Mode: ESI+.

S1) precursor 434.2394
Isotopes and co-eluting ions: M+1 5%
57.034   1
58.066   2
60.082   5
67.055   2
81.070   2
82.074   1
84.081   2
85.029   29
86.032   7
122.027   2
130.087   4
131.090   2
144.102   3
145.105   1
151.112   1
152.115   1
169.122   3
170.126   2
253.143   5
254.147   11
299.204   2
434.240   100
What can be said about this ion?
Ion C20H37N2O6S+, likely [M+H]+ of C20H36N2O6S; structure open. What was isolated is the M+1 isotope of that ion. Confidence 0.75. RT = 6.5 min

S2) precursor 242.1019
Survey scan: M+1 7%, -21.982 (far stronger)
80.050   1 C5H6N+
83.061   1
106.066   1
108.045   3 C6H6NO+
109.053   8 C6H7NO+•
110.060   2 C6H8NO+
112.038   1
124.076   1 C7H10NO+
134.060   7 C8H8NO+
136.039   1 C7H6NO2+
138.055   1 C7H8NO2+
150.091   2 C9H12NO+ (loss of H5NaO4)
152.071   15 C8H10NO2+ (loss of CH7NaO3)
153.053   1 C6H10NaO3+ (loss of C3H7NO2)
176.071   2
196.097   6
206.081   2
224.091   4 C9H15NNaO4+ (loss of H2O)
242.102   100 precursor
Best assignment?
Ion formula probably C9H17NNaO5+. This scan alone may not settle the call. Confidence 0.84. RT = 6.6 min.
Candidates for C9H17NO5 [M+Na]+, with the chance of each: pantothenic acid, CC(C)(CO)C(O)C(=O)NCCC(=O)O: 0.24; other: 0.76

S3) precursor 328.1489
56.050   9 C3H6N+
70.066   100 C4H8N+
74.061   19 C3H8NO+
79.055   4
84.045   37 C4H6NO+
91.055   6 C7H7+
102.056   20 C4H8NO2+
103.055   6 C8H7+
105.070   11 C8H9+
115.055   4 C9H7+
116.071   19 C5H10NO2+
117.058   5
120.066   99 C4H10NO3+
130.065   15 C9H8N+
132.081   45 C9H10N+
166.087   6 C9H12NO2+
178.086   75 C10H12NO2+
181.097   45 C9H13N2O2+
209.092   51 C10H13N2O3+
264.124   7
292.118   11
310.130   46
Identity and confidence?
Ion C14H22N3O6+, likely [M+H]+ of C14H21N3O6; structure open. Confidence 0.74. The spectrum may be mixed. RT = 6.7 min

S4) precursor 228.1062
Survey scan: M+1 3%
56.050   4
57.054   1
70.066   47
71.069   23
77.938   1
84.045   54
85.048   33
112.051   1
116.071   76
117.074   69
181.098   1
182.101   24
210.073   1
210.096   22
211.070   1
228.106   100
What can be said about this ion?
[M+H]+ of C10H14N2O4; a weak lead is PyroGlu-Pro, O=C1CCC(C(=O)N2CCCC2C(=O)O)N1 or something close to it. Class: Carboxylic acids and derivatives. What was isolated is the M+1 isotope of that ion. Confidence 0.54. RT = 6.7 min

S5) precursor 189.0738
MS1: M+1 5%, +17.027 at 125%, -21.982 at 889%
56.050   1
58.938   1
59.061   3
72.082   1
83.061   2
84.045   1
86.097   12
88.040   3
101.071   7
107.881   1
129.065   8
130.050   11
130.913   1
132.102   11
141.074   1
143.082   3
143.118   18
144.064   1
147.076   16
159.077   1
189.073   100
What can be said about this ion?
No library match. Formula: undetermined. Low-mass fragments fit 147.076 C5H11N2O3+, 130.050 C5H8NO3+, 129.065 C5H9N2O2+, 84.045 C4H6NO+, 83.061 C4H7N2+, 59.061 C2H7N2+, 56.050 C3H6N+. RT = 6.9 min

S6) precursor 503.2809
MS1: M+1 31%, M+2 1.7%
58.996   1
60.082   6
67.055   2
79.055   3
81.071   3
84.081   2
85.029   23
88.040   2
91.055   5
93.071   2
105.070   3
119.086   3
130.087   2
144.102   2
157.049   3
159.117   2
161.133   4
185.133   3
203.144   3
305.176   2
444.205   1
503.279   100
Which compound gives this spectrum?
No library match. Formula: undetermined. Low-mass fragments fit 161.133 C12H17+, 159.117 C12H15+, 119.086 C9H11+, 105.070 C8H9+, 93.071 C7H9+, 91.055 C7H7+, 88.040 C3H6NO2+, 85.029 C4H5O2+, 84.081 C5H10N+, 81.071 C6H9+, 79.055 C6H7+, 67.055 C5H7+, 60.082 C3H10N+. Possible markers: 91.055 (benzyl or tropylium), 85.029 (the acylcarnitine marker). RT = 6.9 min

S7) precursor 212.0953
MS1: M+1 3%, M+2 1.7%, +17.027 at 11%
58.066   5 C3H8N+
59.050   1 C3H7O+
70.066   1 C4H8N+
72.082   4 C4H10N+
83.061   1
88.076   1 C4H10NO+
90.092   3 C4H12NO+
95.061   2
97.029   1 C5H5O2+
110.072   1
123.011   3 C3H7O3S+ (loss of C4H11NO)
126.055   1 C6H8NO2+ (loss of CH10O2S)
166.098   4
168.069   1 C5H14NO3S+ (loss of C2H4O)
168.113   1
194.082   1
195.076   1
212.095   100 precursor
Which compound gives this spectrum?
Ion formula probably C7H18NO4S+. Class: Organic sulfonic acids and derivatives. Confidence 0.83. RT = 7.0 min.
Candidates for C7H17NO4S [M+H]+, with the chance of each: C[N+](C)(CCO)CCCS(=O)(=O)[O-]: 0.23; other: 0.77

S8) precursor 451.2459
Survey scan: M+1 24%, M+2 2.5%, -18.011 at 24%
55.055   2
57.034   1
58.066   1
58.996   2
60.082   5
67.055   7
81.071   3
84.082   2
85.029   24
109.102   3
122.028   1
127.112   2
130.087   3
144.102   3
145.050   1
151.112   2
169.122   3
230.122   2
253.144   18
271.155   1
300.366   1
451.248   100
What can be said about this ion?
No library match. Formula: undetermined. Low-mass fragments fit 130.087 C6H12NO2+, 109.102 C8H13+, 85.029 C4H5O2+, 84.082 C5H10N+, 81.071 C6H9+, 67.055 C5H7+, 60.082 C3H10N+, 57.034 C3H5O+, 55.055 C4H7+. Possible markers: 85.029 (the acylcarnitine marker). RT = 7.1 min

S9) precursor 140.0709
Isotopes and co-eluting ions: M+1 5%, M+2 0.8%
68.050   1
77.872   1
77.895   1
77.929   1
77.937   1
77.943   1
77.949   1
77.967   1
78.008   1
78.077   1
79.988   1
85.092   1
96.045   47 C5H6NO+ (loss of C2H4O)
98.020   1
103.092   1
103.143   1
140.071   100 precursor
What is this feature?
Ion C7H10NO2+, likely [M+H]+ of C7H9NO2; structure open. This scan alone may not settle the call. Confidence 0.82. RT = 7.4 min

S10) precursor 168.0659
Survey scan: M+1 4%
57.034   1
58.038   1
68.050   3 C4H6N+
77.941   1
85.046   1
89.060   1
94.066   1
95.061   3
96.045   31 C5H6NO+ (loss of C3H4O2)
122.060   4 C7H8NO+ (loss of CH2O2)
124.039   2 C6H6NO2+ (loss of C2H4O)
124.087   6
126.055   1
138.055   1
150.055   2 C8H8NO2+ (loss of H2O)
168.066   100 precursor
Identity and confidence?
Tentatively 2-(4-oxo-1-pyridinyl)propanoic acid, CC(C(=O)O)n1ccc(=O)cc1 (C8H9NO3, [M+H]+). Confidence 0.60. RT = 7.5 min.
Candidates, with the chance of each: 2-(4-oxo-1-pyridinyl)propanoic acid, CC(C(=O)O)n1ccc(=O)cc1 as [M+H]+: 0.60; 2-(3-hydroxypyridin-1-ium-1-yl)propanoic acid, CC(C(=O)O)[n+]1cccc(O)c1 as [M+H]+: 0.08; other: 0.32

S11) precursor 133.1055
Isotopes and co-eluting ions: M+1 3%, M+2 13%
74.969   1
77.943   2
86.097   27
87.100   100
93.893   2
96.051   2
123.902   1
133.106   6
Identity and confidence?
Composition C6H14NO2+; not identified further. What was isolated is the M+1 isotope of that ion. RT = 7.5 min

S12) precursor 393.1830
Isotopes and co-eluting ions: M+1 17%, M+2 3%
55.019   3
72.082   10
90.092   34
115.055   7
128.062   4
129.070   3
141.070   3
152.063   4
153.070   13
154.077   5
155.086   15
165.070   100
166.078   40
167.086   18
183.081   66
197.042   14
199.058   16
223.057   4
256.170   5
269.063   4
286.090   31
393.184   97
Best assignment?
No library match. Formula: undetermined. Low-mass fragments fit 155.086 C12H11+, 115.055 C9H7+, 90.092 C4H12NO+, 72.082 C4H10N+. RT = 7.5 min

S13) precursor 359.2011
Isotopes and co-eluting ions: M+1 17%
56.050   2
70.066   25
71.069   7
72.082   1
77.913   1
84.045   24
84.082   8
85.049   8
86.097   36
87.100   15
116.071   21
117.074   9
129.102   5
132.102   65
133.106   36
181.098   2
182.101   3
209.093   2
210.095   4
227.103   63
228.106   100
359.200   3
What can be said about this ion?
Ion C16H28N3O6+, likely [M+H]+ of C16H27N3O6; structure open. Class: Carboxylic acids and derivatives. What was isolated is the M+1 isotope of that ion. Confidence 0.93. RT = 7.6 min

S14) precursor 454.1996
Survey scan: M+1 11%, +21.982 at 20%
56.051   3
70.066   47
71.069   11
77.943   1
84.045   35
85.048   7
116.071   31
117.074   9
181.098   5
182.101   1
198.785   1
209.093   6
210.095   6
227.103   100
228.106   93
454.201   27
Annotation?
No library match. Formula: undetermined. Low-mass fragments fit 116.071 C5H10NO2+, 84.045 C4H6NO+, 70.066 C4H8N+. Possible markers: 84.045 (glutamate or glutamine fragment), 70.066 (proline immonium). RT = 7.6 min

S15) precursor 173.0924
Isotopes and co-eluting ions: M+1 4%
61.029   2
68.050   2
69.071   4 C5H9+
81.045   21 C4H5N2+ (loss of C3H8O3)
82.053   3
82.066   1
83.061   3 C4H7N2+ (loss of C3H6O3)
84.045   1
85.040   1
86.097   67 C5H12N+ (loss of C2HNO3)
95.061   38 C5H7N2+ (loss of C2H6O3)
101.035   5 C3H5N2O2+ (loss of C4H8O)
108.069   1
109.076   12 C6H9N2+ (loss of CH2O2 + H2O)
111.056   2
125.071   5 C6H9N2O+ (loss of CH4O2)
130.062   4
132.055   2
132.102   26
137.071   21 C7H9N2O+ (loss of 2 H2O)
155.082   23 C7H11N2O2+ (loss of H2O)
173.092   100 precursor
Best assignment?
Tentatively 4-(1H-imidazol-5-yl)butane-1,2,3-triol, OCC(O)C(O)Cc1cnc[nH]1 (C7H12N2O3, [M+H]+). Confidence 0.54. RT = 7.9 min.
Candidates for C7H12N2O3 [M+H]+, with the chance of each: 4-(1H-imidazol-5-yl)butane-1,2,3-triol, OCC(O)C(O)Cc1cnc[nH]1: 0.54; other: 0.46

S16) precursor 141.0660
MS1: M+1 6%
68.050   3
81.045   53 C4H5N2+ (loss of C2H4O2)
95.061   24 C5H7N2+ (loss of CH2O2)
123.056   100 C6H7N2O+ (loss of H2O)
141.066   30 precursor
Annotation?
Tentatively imidazole propionate, O=C(O)CCc1c[nH]cn1 (C6H8N2O2, [M+H]+). Class: Azoles. Confidence 0.53. RT = 7.9 min.
Candidates for C6H8N2O2 [M+H]+, with the chance of each: imidazole propionate, O=C(O)CCc1c[nH]cn1: 0.53; 2-(1,2-dihydropyrazin-2-yl)acetic acid, O=C(O)CC1C=NC=CN1: 0.05; other: 0.42

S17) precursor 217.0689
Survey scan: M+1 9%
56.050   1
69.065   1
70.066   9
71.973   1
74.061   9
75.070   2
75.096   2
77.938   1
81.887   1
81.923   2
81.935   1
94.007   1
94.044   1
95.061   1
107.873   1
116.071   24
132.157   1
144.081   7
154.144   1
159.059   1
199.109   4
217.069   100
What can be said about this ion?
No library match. Formula: undetermined. Low-mass fragments fit 144.081 C10H10N+, 95.061 C5H7N2+, 74.061 C3H8NO+, 70.066 C4H8N+, 56.050 C3H6N+. Possible markers: 70.066 (proline immonium). RT = 8.0 min

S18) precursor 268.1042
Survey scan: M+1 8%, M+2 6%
116.071   1
119.036   3
136.062   100 C5H6N5+
137.046   2
152.057   5 C5H6N5O+
227.103   3
268.103   18 precursor
What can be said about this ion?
[M+H]+ of C10H13N5O4; a weak lead is Adenosine, Nc1ncnc2c1ncn2C1OC(CO)C(O)C1O or something close to it. Class: Purine nucleosides. Confidence 0.66. RT = 8.0 min.
Candidates for C10H13N5O4 [M+H]+, with the chance of each: Adenosine, Nc1ncnc2c1ncn2C1OC(CO)C(O)C1O: 0.22; other: 0.78

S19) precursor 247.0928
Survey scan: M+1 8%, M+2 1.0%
58.996   2
69.034   4 C4H5O+
70.030   2 C3H4NO+
71.013   1 C3H3O2+
85.029   8 C4H5O2+
86.023   1
87.056   1 C3H7N2O+
88.040   3 C3H6NO2+
90.056   17 C3H8NO2+
97.029   6 C5H5O2+
105.001   1
111.056   8 C5H7N2O+
114.067   5
115.039   5 C5H7O3+
115.070   3
124.087   4
133.061   1 C4H9N2O3+
152.873   1
152.887   1
157.061   19 C6H9N2O3+ (loss of C3H6O3)
229.082   1 C9H13N2O5+ (loss of H2O)
247.093   100 precursor
Which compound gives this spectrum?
Likely 5,6-Dihydrouridine, O=C1CCN(C2OC(CO)C(O)C2O)C(=O)N1 (C9H14N2O6, [M+H]+). Confidence 0.70. RT = 8.2 min.
Candidates, with the chance of each: 5,6-Dihydrouridine, O=C1CCN(C2OC(CO)C(O)C2O)C(=O)N1 as [M+H]+: 0.70; CC(NC(=O)NC1OC(CO)C(O)C1O)C(=O)O as [M+H-H2O]+: 0.19; other: 0.11

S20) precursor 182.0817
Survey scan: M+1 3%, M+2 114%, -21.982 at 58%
58.932   2
75.045   3
81.034   2
83.050   2
85.945   2
85.973   2
85.985   1
86.031   2
86.051   1
87.045   63 C4H7O2+ (loss of C5H5NO)
90.099   1
94.065   1
96.045   88 C5H6NO+ (loss of C4H6O2)
101.060   3
107.871   2
129.055   2
136.038   1
138.092   1
147.065   8
159.058   1
182.081   100 precursor
Identity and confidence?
Ion formula probably C9H12NO3+. Confidence 0.69. RT = 8.2 min.
Candidates for C9H11NO3 [M+H]+, with the chance of each: 4-pyridin-3-yloxybutanoic acid, O=C(O)CCCOc1cccnc1: 0.11; other: 0.89

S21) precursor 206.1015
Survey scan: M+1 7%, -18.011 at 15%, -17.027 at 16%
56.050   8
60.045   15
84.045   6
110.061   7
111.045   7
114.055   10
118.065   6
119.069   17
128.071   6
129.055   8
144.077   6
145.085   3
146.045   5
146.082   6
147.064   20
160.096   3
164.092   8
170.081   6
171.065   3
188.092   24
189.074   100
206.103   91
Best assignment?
Composition C8H16NO5+; not identified further. RT = 8.2 min

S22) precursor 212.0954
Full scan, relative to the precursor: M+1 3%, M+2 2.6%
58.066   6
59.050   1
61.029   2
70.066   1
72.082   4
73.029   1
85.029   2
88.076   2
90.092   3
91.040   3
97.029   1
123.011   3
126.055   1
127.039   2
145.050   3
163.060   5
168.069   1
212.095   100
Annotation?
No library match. Formula: undetermined. Low-mass fragments fit 91.040 C3H7O3+, 90.092 C4H12NO+, 88.076 C4H10NO+, 72.082 C4H10N+, 70.066 C4H8N+, 61.029 C2H5O2+, 59.050 C3H7O+, 58.066 C3H8N+. RT = 8.3 min

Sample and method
Organism or sample type: Homo sapiens
Acquired on: Thermo Q Exactive HF hybrid Orbitrap
Material: feces
Time: infancy
Clinical group: peanut allergic
This injection: chromatography: HILIC; SeQuant ZIC-pHILIC (150 x 2.1 mm,5um); allergic infant: Allergic infant
Project: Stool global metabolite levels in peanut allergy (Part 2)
